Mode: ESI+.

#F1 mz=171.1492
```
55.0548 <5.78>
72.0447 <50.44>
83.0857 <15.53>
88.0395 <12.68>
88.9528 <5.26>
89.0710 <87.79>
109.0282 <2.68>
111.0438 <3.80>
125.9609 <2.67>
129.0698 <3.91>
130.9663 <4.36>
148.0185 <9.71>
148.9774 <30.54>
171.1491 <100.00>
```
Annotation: [M+H]+ of C9H18N2O; best candidate, uncertain: 3-Cyclohexyl-1,1-dimethylurea, CN(C)C(=O)NC1CCCCC1. This scan alone may not settle the call. tR 4.0 min.
Possible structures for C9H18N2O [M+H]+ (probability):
3-Cyclohexyl-1,1-dimethylurea, CN(C)C(=O)NC1CCCCC1: 0.69
none of these: 0.31
Peak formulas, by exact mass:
171.1491: C9H19N2O+ (precursor)
89.0710: C3H9N2O+ loss of C6H10
83.0857: C6H11+ loss of C3H8N2O
72.0447: C3H6NO+ loss of C6H13N
55.0548: C4H7+

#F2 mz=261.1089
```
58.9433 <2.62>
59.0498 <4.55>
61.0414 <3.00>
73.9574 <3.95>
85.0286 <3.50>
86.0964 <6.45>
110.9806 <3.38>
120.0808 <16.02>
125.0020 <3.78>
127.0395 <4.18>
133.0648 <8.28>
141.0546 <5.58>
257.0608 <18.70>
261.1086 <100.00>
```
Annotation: Fragments with one fitting formula: 141.0546 C7H9O3+, 127.0395 C6H7O3+, 86.0964 C5H12N+, 85.0286 C4H5O2+, 59.0498 C3H7O+. Commonly read as 86.0964 (leucine or isoleucine immonium), though other structures fit. No confident formula. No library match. tR 4.2 min.

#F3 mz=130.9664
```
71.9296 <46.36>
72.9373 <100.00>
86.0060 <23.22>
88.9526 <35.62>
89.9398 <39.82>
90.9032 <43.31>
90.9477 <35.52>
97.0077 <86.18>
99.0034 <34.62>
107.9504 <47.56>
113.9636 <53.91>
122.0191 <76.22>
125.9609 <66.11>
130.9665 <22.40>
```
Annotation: Probably not a sample metabolite as such: iron adduct ion, FeC2H5NO2+. tR 3.7 min.

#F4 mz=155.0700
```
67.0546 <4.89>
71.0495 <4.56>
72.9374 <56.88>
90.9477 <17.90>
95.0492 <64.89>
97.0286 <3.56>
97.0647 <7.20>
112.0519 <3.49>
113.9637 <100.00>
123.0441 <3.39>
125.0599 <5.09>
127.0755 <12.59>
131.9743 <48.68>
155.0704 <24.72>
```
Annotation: The ion is C8H11O3+. Much of the strong signal is not assigned to this ion. tR 3.6 min.

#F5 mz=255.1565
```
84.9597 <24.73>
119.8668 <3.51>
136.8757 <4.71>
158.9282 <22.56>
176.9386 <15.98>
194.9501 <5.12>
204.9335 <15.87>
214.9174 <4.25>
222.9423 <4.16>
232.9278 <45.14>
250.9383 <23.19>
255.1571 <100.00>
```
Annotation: Reads as inorganic or metal-containing ion. tR 4.0 min.

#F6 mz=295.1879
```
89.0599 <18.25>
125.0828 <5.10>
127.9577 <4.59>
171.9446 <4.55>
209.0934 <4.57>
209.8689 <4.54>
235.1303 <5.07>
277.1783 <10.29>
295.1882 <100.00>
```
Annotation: Best ion formula, uncertain: C15H28NaO4+. Another ion of the same compound would help confirm this. tR 3.6 min.
Peak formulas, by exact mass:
295.1882: C15H28NaO4+ (precursor)
277.1783: C15H26NaO3+ loss of H2O
235.1303: C12H20NaO3+ loss of C3H8O

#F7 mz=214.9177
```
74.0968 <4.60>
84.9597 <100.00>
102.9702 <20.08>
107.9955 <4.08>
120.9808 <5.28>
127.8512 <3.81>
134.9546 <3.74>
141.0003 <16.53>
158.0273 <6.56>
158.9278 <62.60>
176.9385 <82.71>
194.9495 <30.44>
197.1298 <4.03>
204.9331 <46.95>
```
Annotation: Reads as inorganic or metal-containing ion. tR 4.0 min.

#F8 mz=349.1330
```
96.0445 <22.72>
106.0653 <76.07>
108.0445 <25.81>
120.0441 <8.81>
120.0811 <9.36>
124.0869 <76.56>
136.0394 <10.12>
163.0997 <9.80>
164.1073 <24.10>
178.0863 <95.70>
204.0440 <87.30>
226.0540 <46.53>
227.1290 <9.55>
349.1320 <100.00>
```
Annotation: Tentatively Cc1cc(C)nc(NS(=O)(=O)c2ccc(NC(=O)C(C)C)cc2)n1 or a related isomer (C16H20N4O3S, [M+H]+). Class: Benzene and substituted derivatives. tR 3.5 min.
Peak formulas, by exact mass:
349.1320: C16H21N4O3S+ (precursor)
227.1290: C13H15N4+
226.0540: C10H12NO3S+
178.0863: C10H12NO2+
164.1073: C10H14NO+
163.0997: C10H13NO+•
136.0394: C7H6NO2+
124.0869: C6H10N3+
120.0811: C8H10N+
120.0441: C7H6NO+
108.0445: C6H6NO+
106.0653: C7H8N+
96.0445: C5H6NO+

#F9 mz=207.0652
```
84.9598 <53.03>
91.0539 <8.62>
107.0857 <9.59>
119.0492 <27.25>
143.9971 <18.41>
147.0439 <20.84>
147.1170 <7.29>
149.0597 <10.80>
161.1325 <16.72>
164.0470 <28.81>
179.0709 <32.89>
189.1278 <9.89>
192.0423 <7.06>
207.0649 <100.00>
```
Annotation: Likely formula C11H10O4 ([M+H]+, ion C11H11O4+). tR 4.2 min.
Peak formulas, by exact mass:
207.0649: C11H11O4+ (precursor)
192.0423: C10H8O4+•
179.0709: C10H11O3+ loss of CO
164.0470: C9H8O3+•
149.0597: C9H9O2+ loss of C2H2O2
147.0439: C9H7O2+ loss of C2H4O2
119.0492: C8H7O+ loss of C3H4O3
107.0857: C8H11+ loss of C3O4
91.0539: C7H7+

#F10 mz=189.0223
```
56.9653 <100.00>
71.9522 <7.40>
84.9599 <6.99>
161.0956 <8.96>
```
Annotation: Reads as inorganic or metal-containing ion. This scan alone may not settle the call. tR 3.7 min.

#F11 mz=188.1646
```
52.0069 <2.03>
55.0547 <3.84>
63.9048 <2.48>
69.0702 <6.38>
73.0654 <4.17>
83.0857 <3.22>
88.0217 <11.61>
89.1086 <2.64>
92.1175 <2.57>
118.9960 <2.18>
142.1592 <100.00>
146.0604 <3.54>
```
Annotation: [M+H]+ of C10H21NO2; best candidate, uncertain: 2-Aminodecanoic acid, CCCCCCCCC(N)C(=O)O. Class: Carboxylic acids and derivatives. tR 3.5 min.
Possible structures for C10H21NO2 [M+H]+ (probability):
2-Aminodecanoic acid, CCCCCCCCC(N)C(=O)O: 0.67
2-amino-8-methylnonanoic acid, CC(C)CCCCCC(N)C(=O)O: 0.03
none of these: 0.30
Peak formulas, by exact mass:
142.1592: C9H20N+ loss of CH2O2
73.0654: C4H9O+
69.0702: C5H9+

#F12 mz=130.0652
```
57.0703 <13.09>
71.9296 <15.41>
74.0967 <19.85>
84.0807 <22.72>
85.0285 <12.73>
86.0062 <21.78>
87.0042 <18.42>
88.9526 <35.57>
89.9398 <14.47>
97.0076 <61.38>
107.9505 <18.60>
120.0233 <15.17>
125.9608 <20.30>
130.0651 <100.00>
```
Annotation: Best ion formula, uncertain: C9H8N+. Much of the strong signal is not assigned to this ion. tR 4.2 min.

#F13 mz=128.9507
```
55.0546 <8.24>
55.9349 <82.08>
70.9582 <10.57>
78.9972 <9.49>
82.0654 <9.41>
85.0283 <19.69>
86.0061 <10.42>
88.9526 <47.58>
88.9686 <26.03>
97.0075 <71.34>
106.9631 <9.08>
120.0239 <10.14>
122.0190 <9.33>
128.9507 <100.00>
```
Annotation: Reads as inorganic or metal-containing ion. tR 3.8 min.

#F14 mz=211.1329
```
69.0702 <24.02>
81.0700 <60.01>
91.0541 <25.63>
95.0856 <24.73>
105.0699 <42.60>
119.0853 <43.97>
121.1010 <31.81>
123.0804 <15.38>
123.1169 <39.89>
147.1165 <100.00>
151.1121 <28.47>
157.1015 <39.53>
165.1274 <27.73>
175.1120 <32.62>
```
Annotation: A weak lead: FA 12:2;O2, C12H20O4, [M+H-H2O]+. tR 4.0 min.
Peak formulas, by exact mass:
175.1120: C12H15O+ loss of 2 H2O
165.1274: C11H17O+ loss of CH2O2
157.1015: C12H13+ loss of 3 H2O
151.1121: C10H15O+ loss of C2H4O2
147.1165: C11H15+ loss of CH2O2 + H2O
123.1169: C9H15+ loss of C3H4O3
123.0804: C8H11O+ loss of C4H8O2
121.1010: C9H13+ loss of C3H6O3
119.0853: C9H11+ loss of C3H8O3
105.0699: C8H9+
95.0856: C7H11+
91.0541: C7H7+
81.0700: C6H9+
69.0702: C5H9+

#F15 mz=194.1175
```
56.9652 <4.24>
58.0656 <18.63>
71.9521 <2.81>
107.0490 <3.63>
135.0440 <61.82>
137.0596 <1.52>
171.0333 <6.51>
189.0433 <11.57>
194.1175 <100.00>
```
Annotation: [M]+ of C11H16NO2; best candidate, uncertain: (4-carboxyphenyl)methyl-trimethylazanium, C[N+](C)(C)Cc1ccc(C(=O)O)cc1. tR 3.7 min.
Possible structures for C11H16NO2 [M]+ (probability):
(4-carboxyphenyl)methyl-trimethylazanium, C[N+](C)(C)Cc1ccc(C(=O)O)cc1: 0.55
(3-carboxyphenyl)methyl-trimethylazanium, C[N+](C)(C)Cc1cccc(C(=O)O)c1: 0.06
none of these: 0.39
Peak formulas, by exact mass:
194.1175: C11H16NO2+ (precursor)
135.0440: C8H7O2+ loss of C3H9N
107.0490: C7H7O+ loss of C4H9NO
58.0656: C3H8N+

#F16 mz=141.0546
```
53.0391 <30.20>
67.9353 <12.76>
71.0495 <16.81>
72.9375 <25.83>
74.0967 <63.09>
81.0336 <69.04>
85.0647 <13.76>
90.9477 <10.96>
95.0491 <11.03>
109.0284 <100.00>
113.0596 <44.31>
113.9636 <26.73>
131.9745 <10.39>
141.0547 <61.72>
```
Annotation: Likely formula C7H8O3 ([M+H]+, ion C7H9O3+). tR 4.0 min.
Peak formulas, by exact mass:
141.0547: C7H9O3+ (precursor)
113.0596: C6H9O2+ loss of CO
109.0284: C6H5O2+ loss of CH4O
95.0491: C6H7O+ loss of CH2O2
85.0647: C5H9O+ loss of C2O2
81.0336: C5H5O+ loss of C2H4O2
71.0495: C4H7O+ loss of C3H2O2
53.0391: C4H5+ loss of C3H4O3

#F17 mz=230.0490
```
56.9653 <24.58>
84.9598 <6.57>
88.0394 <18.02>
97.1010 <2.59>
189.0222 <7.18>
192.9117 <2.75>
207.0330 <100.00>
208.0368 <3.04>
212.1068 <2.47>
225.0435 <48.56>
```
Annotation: Reads as siloxane background ion. tR 3.6 min.

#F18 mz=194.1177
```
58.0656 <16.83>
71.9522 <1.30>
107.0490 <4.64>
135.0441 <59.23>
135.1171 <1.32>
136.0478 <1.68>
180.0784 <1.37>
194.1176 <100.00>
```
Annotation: [M]+ of C11H16NO2; best candidate, uncertain: (4-carboxyphenyl)methyl-trimethylazanium, C[N+](C)(C)Cc1ccc(C(=O)O)cc1. tR 4.2 min.
Possible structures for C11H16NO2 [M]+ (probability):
(4-carboxyphenyl)methyl-trimethylazanium, C[N+](C)(C)Cc1ccc(C(=O)O)cc1: 0.57
(3-carboxyphenyl)methyl-trimethylazanium, C[N+](C)(C)Cc1cccc(C(=O)O)c1: 0.06
none of these: 0.37
Peak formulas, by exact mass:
194.1176: C11H16NO2+ (precursor)
135.0441: C8H7O2+ loss of C3H9N
107.0490: C7H7O+ loss of C4H9NO
58.0656: C3H8N+

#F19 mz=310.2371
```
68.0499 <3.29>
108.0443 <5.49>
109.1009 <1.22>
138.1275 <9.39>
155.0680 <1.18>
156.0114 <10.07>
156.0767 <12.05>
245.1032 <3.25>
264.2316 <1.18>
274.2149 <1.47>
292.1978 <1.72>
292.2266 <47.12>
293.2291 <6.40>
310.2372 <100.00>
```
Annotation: Best ion formula, uncertain: C18H32NO3+. Another ion of the same compound would help confirm this. tR 3.8 min.
Peak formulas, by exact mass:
310.2372: C18H32NO3+ (precursor)
292.2266: C18H30NO2+ loss of H2O
138.1275: C9H16N+
108.0443: C6H6NO+
68.0499: C4H6N+

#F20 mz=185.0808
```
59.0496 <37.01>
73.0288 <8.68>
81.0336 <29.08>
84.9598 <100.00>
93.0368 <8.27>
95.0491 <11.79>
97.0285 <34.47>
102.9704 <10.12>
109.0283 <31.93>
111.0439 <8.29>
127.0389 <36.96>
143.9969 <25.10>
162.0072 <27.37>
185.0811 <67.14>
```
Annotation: The ion is C9H13O4+. tR 4.1 min.
Peak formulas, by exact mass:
185.0811: C9H13O4+ (precursor)
127.0389: C6H7O3+ loss of C3H6O
111.0439: C6H7O2+ loss of C3H6O2
109.0283: C6H5O2+ loss of C3H8O2
97.0285: C5H5O2+ loss of C4H8O2
95.0491: C6H7O+ loss of C3H6O3
81.0336: C5H5O+
73.0288: C3H5O2+
59.0496: C3H7O+

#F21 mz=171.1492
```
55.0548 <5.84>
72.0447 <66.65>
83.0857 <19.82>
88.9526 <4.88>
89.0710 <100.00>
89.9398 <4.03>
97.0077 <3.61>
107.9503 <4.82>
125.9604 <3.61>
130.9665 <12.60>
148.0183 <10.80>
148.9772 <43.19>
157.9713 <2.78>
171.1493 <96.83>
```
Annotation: Likely formula C9H18N2O ([M+H]+, ion C9H19N2O+). tR 3.5 min.
Possible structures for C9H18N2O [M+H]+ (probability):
3-Cyclohexyl-1,1-dimethylurea, CN(C)C(=O)NC1CCCCC1: 0.49
none of these: 0.51
Peak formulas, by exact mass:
171.1493: C9H19N2O+ (precursor)
89.0710: C3H9N2O+ loss of C6H10
83.0857: C6H11+ loss of C3H8N2O
72.0447: C3H6NO+ loss of C6H13N
55.0548: C4H7+

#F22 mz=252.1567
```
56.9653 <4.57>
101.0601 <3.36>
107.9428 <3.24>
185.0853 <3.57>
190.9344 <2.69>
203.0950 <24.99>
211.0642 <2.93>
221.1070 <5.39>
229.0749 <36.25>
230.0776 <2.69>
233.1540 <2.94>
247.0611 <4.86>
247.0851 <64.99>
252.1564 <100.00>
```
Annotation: The ion is C12H23NNaO3+. Another ion of the same compound would help confirm this. Much of the strong signal is not assigned to this ion. tR 3.9 min.

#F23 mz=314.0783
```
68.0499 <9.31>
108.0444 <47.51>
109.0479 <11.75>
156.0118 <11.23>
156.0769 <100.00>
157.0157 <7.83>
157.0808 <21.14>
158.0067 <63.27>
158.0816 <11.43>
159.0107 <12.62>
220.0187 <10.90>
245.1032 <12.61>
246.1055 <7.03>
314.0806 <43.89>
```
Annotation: Fragments with one fitting formula: 158.0816 C7H12NO3+, 156.0769 C6H10N3O2+, 108.0444 C6H6NO+, 68.0499 C4H6N+. No confident formula. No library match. tR 3.6 min.

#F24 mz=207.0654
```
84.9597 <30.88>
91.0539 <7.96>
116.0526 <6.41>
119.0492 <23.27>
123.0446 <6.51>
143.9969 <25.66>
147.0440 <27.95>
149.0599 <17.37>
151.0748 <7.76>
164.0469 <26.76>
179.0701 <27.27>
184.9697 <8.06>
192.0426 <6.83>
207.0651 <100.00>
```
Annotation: Best ion formula, uncertain: C11H11O4+. tR 3.7 min.
Peak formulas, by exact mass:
207.0651: C11H11O4+ (precursor)
192.0426: C10H8O4+•
179.0701: C10H11O3+ loss of CO
164.0469: C9H8O3+•
151.0748: C9H11O2+ loss of C2O2
149.0599: C9H9O2+ loss of C2H2O2
147.0440: C9H7O2+ loss of C2H4O2
123.0446: C7H7O2+ loss of C4H4O2
119.0492: C8H7O+ loss of C3H4O3
91.0539: C7H7+

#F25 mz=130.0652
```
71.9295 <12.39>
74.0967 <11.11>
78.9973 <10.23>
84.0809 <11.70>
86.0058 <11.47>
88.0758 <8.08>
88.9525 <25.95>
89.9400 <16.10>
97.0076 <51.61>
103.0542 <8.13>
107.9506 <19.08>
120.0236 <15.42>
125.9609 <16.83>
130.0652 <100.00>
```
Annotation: Best ion formula, uncertain: C9H8N+. Much of the strong signal is not assigned to this ion. tR 3.7 min.

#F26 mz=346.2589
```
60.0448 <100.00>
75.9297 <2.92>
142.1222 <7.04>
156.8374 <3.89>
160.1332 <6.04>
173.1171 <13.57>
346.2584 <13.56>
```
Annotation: Best ion formula, uncertain: C18H36NO5+. This scan alone may not settle the call. tR 3.8 min.
Peak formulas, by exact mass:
346.2584: C18H36NO5+ (precursor)
173.1171: C9H17O3+
160.1332: C8H18NO2+
142.1222: C8H16NO+
60.0448: C2H6NO+

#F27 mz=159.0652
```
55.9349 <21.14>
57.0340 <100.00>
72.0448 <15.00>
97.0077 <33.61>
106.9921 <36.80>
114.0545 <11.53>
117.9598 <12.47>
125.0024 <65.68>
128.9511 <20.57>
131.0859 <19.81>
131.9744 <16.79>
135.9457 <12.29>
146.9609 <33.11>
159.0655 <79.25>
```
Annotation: Best ion formula, uncertain: C7H11O4+. This scan alone may not settle the call. tR 3.6 min.

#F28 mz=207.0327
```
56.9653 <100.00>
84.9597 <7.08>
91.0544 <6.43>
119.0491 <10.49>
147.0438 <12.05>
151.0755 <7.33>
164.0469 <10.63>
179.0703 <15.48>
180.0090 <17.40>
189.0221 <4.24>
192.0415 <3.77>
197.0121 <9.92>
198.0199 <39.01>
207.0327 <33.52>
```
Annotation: Probably not a sample metabolite as such: calcium adduct ion, CaC9H11O3+. tR 4.2 min.

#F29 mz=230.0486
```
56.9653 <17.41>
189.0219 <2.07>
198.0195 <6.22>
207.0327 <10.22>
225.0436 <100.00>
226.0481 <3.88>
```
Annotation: Reads as siloxane background ion. tR 4.2 min.

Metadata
Organism: Homo sapiens
Instrument: Q Exactive
Study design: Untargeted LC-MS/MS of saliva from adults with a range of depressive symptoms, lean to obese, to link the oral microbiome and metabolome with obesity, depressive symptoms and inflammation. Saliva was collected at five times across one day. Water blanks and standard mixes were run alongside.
Extract: 80% methanol
Material: saliva
Time: waking
Title: SEED - Saliva Dataset
Tags: saliva, human, SEED
